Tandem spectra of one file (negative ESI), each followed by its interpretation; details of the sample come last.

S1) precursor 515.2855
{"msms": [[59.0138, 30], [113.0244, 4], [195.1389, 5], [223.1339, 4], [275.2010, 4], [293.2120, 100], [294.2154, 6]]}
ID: Likely formula C24H40O8 ([M+CH3COO]-, ion C26H43O10-). (p = 0.84). Collision energy 27.5.
Peak assignments: 293.2120: C18H29O3-; 223.1339: C13H19O3-; 195.1389: C12H19O2-; 113.0244: C5H5O3-; 59.0138: C2H3O2-

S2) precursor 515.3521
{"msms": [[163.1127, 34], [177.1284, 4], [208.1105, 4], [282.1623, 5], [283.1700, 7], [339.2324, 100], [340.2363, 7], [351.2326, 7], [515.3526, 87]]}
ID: Likely formula C35H48O3 ([M-H]-, ion C35H47O3-). Collision energy 27.5.

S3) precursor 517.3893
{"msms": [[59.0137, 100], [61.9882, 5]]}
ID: Ion formula probably C32H53O5-. (p = 0.68). Collision energy 27.5.
Peak assignments: 59.0137: C2H3O2-
Ranked candidates for C32H54O5 [M-H]-: 10% CC(=O)OC1CC2C3(C)CCC(O)C(C)(C)C3CCC2(C)C2(C)CCC(C3(C)CCC(C(C)(C)O)O3)C12; 90% other

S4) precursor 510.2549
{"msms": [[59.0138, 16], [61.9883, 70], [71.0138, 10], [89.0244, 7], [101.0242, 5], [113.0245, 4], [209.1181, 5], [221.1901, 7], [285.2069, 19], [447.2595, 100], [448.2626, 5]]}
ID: Fragments with one fitting formula: 89.0244 C3H5O3-, 71.0138 C3H3O2-, 59.0138 C2H3O2-. Collision energy 27.5.

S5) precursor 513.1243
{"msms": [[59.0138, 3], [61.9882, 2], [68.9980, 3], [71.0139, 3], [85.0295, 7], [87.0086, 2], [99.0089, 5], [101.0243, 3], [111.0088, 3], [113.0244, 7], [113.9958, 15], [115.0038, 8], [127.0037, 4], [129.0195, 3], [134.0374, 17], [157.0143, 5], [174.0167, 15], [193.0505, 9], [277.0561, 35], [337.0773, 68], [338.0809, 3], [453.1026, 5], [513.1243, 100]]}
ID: Likely formula C22H26O14 ([M-H]-, ion C22H25O14-). Collision energy 27.5.

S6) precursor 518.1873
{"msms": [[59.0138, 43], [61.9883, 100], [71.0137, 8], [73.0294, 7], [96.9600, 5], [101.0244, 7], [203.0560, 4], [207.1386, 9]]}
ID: Ion formula probably C22H32NO13-. (p = 0.83). Collision energy 27.5.
Peak assignments: 207.1386: C13H19O2-; 203.0560: C8H11O6-; 101.0244: C4H5O3-; 73.0294: C3H5O2-; 71.0137: C3H3O2-; 59.0138: C2H3O2-

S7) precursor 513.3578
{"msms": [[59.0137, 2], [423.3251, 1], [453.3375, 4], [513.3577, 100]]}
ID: Ion formula probably C32H49O5-. (p = 0.60). Collision energy 27.5.
Peak assignments: 513.3577: precursor; 453.3375: C30H45O3- (loss of C2H4O2); 59.0137: C2H3O2-

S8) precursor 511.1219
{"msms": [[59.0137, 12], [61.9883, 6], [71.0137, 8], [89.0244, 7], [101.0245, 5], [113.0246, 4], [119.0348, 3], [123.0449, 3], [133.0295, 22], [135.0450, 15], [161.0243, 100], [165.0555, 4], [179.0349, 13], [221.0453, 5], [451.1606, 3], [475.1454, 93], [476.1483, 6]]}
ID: Ion formula probably C20H28ClO13-. (p = 0.58). Collision energy 27.5.
Peak assignments: 475.1454: C20H27O13- (loss of HCl); 221.0453: C11H9O5-; 179.0349: C9H7O4-; 161.0243: C9H5O3-; 135.0450: C8H7O2-; 133.0295: C8H5O2-; 101.0245: C4H5O3-; 89.0244: C3H5O3-; 71.0137: C3H3O2-; 59.0137: C2H3O2-
Ranked candidates for C20H28O13 [M+Cl]-: 19% O=C(C=Cc1ccc(O)c(O)c1)OCC1OC(OCC(O)C(O)C(O)CO)C(O)C(O)C1O; 81% other

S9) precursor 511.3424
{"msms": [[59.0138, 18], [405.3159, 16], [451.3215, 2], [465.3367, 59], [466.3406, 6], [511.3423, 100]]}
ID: The ion is C32H47O5-. Collision energy 27.5.

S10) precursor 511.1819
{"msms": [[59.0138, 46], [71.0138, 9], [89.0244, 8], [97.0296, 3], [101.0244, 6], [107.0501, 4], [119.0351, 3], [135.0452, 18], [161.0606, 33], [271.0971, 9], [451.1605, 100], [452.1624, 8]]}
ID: The ion is C24H31O12-. Collision energy 27.5.

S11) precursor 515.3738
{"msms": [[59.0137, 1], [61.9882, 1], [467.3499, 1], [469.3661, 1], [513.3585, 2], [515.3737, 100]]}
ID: The ion is C32H51O5-. Collision energy 27.5.

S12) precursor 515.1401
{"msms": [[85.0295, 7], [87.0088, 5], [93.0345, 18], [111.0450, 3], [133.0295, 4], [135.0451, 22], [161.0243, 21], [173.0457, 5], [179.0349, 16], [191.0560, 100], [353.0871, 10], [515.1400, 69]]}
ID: [M-H]- of C22H28O14; a weak lead is O=C(C=Cc1ccc(OC2OC(CO)C(O)C(O)C2O)c(O)c1)OC1CC(O)(C(=O)O)CC(O)C1O or something close to it. (p = 0.53). Collision energy 27.5.
Peak assignments: 515.1400: precursor; 191.0560: C7H11O6-; 179.0349: C9H7O4-; 173.0457: C7H9O5-; 161.0243: C9H5O3-; 135.0451: C8H7O2-; 133.0295: C8H5O2-; 93.0345: C6H5O-; 87.0088: C3H3O3-; 85.0295: C4H5O2-
Ranked candidates for C22H28O14 [M-H]-: 34% O=C(C=Cc1ccc(OC2OC(CO)C(O)C(O)C2O)c(O)c1)OC1CC(O)(C(=O)O)CC(O)C1O; 4% 4-O-(4-O-glucopyranosylcaffeoyl)quinic acid, O=C(C=Cc1ccc(OC2OC(CO)C(O)C(O)C2O)c(O)c1)OC1C(O)CC(O)(C(=O)O)CC1O; 62% other

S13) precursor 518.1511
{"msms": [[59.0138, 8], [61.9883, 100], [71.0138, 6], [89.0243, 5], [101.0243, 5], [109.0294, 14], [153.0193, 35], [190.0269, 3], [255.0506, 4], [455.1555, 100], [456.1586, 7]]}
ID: Fragments with one fitting formula: 109.0294 C6H5O2-, 101.0243 C4H5O3-, 71.0138 C3H3O2-, 59.0138 C2H3O2-. Collision energy 27.5.

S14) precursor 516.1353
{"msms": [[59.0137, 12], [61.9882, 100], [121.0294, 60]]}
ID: Candidate ion formulas, none certain: C21H26NO14- (score 0.75, explains 96%). If C21H26NO14-: fragment formulas: 121.0294 C7H5O2-, 59.0137 C2H3O2-. Collision energy 27.5.

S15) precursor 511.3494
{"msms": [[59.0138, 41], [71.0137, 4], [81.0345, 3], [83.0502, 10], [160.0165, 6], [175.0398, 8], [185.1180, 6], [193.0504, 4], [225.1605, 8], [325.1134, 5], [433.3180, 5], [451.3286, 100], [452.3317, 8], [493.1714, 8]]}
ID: Ion formula probably C26H47N4O6-. (p = 0.85). Collision energy 27.5.
Peak assignments: 451.3286: C24H43N4O4- (loss of C2H4O2); 433.3180: C24H41N4O3- (loss of C2H6O3); 225.1605: C12H21N2O2-; 185.1180: C10H17O3-; 175.0398: C10H7O3-; 83.0502: C5H7O-; 59.0138: C2H3O2-

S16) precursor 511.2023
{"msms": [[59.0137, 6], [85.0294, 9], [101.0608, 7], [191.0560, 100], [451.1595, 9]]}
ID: Fragments with one fitting formula: 101.0608 C5H9O2-, 85.0294 C4H5O2-, 59.0137 C2H3O2-. Collision energy 27.5.

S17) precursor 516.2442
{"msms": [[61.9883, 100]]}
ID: Ion formula probably C24H38NO11-. (p = 0.65). Collision energy 27.5.

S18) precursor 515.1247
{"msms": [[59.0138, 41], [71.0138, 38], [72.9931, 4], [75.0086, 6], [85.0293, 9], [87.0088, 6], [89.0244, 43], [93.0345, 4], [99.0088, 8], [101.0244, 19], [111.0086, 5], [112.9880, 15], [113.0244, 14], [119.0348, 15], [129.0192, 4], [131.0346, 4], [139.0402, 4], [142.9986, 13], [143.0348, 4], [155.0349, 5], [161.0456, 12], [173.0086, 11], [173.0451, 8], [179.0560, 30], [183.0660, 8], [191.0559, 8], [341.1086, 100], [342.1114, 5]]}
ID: Likely formula C18H28O17 ([M-H]-, ion C18H27O17-). (p = 0.94). Collision energy 27.5.
Peak assignments: 191.0559: C7H11O6-; 183.0660: C9H11O4-; 179.0560: C6H11O6-; 173.0451: C7H9O5-; 161.0456: C6H9O5-; 155.0349: C7H7O4-; 143.0348: C6H7O4-; 142.9986: C5H3O5-; 119.0348: C4H7O4-; 113.0244: C5H5O3-; 112.9880: C4HO4-; 111.0086: C5H3O3-; 101.0244: C4H5O3-; 99.0088: C4H3O3-; 93.0345: C6H5O-; 89.0244: C3H5O3-; 87.0088: C3H3O3-; 85.0293: C4H5O2-; 75.0086: C2H3O3-; 72.9931: C2HO3-; 71.0138: C3H3O2-; 59.0138: C2H3O2-

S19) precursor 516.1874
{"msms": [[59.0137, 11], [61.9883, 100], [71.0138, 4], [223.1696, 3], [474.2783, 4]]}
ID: Ion formula probably C26H30NO10-. (p = 0.51). Collision energy 27.5.
Peak assignments: 71.0138: C3H3O2-; 59.0137: C2H3O2-

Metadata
Organism listed for the study: Forsythia viridissima
Acquired on: Q Exactive
Data set: Reference metabolome of Forsythia viridissima, several tissues, redundant spectra removed
